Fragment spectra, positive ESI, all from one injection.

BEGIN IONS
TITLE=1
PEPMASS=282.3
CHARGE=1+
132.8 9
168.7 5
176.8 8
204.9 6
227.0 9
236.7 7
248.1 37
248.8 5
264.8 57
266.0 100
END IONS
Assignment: Ion formula probably C18H36NO+. The call may need more than this one scan. Observed at 61.5 min. CE 35.

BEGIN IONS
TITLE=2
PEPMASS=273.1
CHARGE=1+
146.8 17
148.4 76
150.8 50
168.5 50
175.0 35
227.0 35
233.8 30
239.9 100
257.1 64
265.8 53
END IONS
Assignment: Ion formula probably C15H13O5+. The call may need more than this one scan. Observed at 28.0 min. CE 35.

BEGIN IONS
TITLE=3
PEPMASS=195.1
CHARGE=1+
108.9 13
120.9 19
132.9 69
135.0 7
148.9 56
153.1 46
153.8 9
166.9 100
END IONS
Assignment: Ion formula probably C8H11N4O2+. The call may need more than this one scan. Observed at 46.3 min. CE 35.

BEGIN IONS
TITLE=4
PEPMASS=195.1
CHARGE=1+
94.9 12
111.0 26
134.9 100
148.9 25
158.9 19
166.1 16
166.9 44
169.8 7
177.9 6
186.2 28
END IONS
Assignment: Ion formula probably C8H11N4O2+. The call may need more than this one scan. Observed at 30.8 min. CE 35.

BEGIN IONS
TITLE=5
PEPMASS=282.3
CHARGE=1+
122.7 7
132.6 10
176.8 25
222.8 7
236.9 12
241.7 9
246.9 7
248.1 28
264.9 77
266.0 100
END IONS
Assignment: Ion formula probably C18H36NO+. The call may need more than this one scan. Observed at 61.6 min. CE 35.

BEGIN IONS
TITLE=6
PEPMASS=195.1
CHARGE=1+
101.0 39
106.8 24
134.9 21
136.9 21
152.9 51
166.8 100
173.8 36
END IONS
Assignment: Ion formula probably C8H11N4O2+. The call may need more than this one scan. Observed at 39.6 min. CE 35.

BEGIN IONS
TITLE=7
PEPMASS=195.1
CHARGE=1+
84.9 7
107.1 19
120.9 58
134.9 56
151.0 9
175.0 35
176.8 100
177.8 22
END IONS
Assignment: Ion formula probably C8H11N4O2+. The call may need more than this one scan. Observed at 38.3 min. CE 35.

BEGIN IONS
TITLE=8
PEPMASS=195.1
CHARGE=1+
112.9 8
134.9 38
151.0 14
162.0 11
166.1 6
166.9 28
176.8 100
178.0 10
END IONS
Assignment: Ion formula probably C8H11N4O2+. The call may need more than this one scan. Observed at 30.2 min. CE 35.

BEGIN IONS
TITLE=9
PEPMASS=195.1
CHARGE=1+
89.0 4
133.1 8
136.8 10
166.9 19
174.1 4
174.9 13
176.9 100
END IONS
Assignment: Ion formula probably C8H11N4O2+. The call may need more than this one scan. Observed at 30.7 min. CE 35.

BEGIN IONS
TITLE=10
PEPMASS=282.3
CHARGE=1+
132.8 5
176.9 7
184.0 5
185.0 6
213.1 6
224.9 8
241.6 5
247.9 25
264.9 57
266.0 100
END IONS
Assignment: Ion formula probably C18H36NO+. The call may need more than this one scan. Observed at 61.5 min. CE 35.

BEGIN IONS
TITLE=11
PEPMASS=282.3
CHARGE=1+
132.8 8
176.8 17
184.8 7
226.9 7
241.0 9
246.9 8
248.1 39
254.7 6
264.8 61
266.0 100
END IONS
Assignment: Ion formula probably C18H36NO+. The call may need more than this one scan. Observed at 61.4 min. CE 35.

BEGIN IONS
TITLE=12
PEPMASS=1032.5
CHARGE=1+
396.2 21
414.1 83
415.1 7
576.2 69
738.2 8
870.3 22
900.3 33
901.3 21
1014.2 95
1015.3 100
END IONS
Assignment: Ion formula probably C50H82NO21+. The call may need more than this one scan. Observed at 24.9 min. CE 35.

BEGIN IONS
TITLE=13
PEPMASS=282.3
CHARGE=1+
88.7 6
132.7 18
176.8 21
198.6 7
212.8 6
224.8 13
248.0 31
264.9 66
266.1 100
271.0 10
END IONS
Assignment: Ion formula probably C18H36NO+. The call may need more than this one scan. Observed at 61.6 min. CE 35.

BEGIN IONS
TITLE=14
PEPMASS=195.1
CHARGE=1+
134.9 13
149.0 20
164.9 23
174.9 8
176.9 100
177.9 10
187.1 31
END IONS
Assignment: Ion formula probably C8H11N4O2+. The call may need more than this one scan. Observed at 46.0 min. CE 35.

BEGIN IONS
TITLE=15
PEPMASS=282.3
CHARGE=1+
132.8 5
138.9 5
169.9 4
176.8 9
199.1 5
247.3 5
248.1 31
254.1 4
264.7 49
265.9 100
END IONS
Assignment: Ion formula probably C18H36NO+. The call may need more than this one scan. Observed at 61.4 min. CE 35.

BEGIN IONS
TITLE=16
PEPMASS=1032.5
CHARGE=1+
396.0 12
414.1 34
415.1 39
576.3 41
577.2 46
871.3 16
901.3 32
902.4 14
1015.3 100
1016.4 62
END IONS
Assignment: Ion formula probably C50H82NO21+. The call may need more than this one scan. Observed at 24.9 min. CE 35.

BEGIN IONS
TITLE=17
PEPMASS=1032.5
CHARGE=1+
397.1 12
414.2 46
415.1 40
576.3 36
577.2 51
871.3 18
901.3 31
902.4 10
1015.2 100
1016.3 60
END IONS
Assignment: Ion formula probably C50H82NO21+. The call may need more than this one scan. Observed at 24.9 min. CE 35.

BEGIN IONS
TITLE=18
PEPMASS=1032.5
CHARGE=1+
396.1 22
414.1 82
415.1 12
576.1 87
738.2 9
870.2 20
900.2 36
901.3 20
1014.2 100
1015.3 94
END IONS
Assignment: Ion formula probably C50H82NO21+. The call may need more than this one scan. Observed at 24.9 min. CE 35.

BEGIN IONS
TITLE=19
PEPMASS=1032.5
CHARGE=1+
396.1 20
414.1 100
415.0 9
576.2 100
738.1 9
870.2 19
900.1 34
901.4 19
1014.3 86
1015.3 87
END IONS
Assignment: Ion formula probably C50H82NO21+. The call may need more than this one scan. (p = 0.78). Observed at 25.0 min. CE 35.

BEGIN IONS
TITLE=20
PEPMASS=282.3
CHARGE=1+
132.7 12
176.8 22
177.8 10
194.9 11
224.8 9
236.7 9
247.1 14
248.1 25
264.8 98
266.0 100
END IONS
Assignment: Ion formula probably C18H36NO+. The call may need more than this one scan. Observed at 61.7 min. CE 35.

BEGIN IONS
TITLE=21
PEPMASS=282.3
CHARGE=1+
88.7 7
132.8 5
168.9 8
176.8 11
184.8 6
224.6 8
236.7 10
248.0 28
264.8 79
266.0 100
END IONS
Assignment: Ion formula probably C18H36NO+. The call may need more than this one scan. Observed at 61.6 min. CE 35.

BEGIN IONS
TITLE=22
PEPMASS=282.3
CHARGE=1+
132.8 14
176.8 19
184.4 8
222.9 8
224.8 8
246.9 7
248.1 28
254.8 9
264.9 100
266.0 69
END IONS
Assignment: Ion formula probably C18H36NO+. The call may need more than this one scan. Observed at 61.7 min. CE 35.

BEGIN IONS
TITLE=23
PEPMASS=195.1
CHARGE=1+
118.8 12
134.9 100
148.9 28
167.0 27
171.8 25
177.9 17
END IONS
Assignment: Ion formula probably C8H11N4O2+. The call may need more than this one scan. Observed at 31.1 min. CE 35.

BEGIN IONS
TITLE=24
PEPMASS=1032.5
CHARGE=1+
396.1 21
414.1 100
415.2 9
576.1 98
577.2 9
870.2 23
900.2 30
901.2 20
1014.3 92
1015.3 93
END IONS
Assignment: Ion formula probably C50H82NO21+. The call may need more than this one scan. Observed at 25.0 min. CE 35.

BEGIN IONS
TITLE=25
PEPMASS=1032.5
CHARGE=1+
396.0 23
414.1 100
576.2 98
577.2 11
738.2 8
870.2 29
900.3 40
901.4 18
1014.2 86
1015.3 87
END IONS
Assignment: Ion formula probably C50H82NO21+. The call may need more than this one scan. Observed at 25.0 min. CE 35.

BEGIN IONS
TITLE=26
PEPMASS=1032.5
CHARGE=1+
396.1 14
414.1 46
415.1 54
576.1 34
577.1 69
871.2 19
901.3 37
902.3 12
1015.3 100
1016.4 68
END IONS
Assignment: Ion formula probably C50H82NO21+. The call may need more than this one scan. Observed at 24.9 min. CE 35.

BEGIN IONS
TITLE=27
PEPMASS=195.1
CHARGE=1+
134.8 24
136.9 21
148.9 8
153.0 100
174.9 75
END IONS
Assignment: Ion formula probably C8H11N4O2+. The call may need more than this one scan. Observed at 44.3 min. CE 35.

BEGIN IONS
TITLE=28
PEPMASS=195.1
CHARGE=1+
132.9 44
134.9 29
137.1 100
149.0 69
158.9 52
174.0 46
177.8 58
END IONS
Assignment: Ion formula probably C8H11N4O2+. The call may need more than this one scan. Observed at 31.4 min. CE 35.

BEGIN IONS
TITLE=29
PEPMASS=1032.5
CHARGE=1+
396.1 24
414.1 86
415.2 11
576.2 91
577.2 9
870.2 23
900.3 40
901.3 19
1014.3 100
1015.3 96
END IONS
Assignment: Ion formula probably C50H82NO21+. The call may need more than this one scan. Observed at 24.9 min. CE 35.

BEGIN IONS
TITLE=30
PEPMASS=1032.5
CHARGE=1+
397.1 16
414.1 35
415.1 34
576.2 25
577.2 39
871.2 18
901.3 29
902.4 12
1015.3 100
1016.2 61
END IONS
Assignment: Ion formula probably C50H82NO21+. The call may need more than this one scan. Observed at 24.9 min. CE 35.

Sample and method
Source given for the study: Solanum lycopersicum
Instrument: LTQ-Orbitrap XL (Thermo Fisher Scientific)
Sample metadata: cultivar: Micro-Tom; tissue: fruit; dev stage: stage 3 fruit; ecotype: Micro-Tom; organism: Solanum lycopersicum
Project: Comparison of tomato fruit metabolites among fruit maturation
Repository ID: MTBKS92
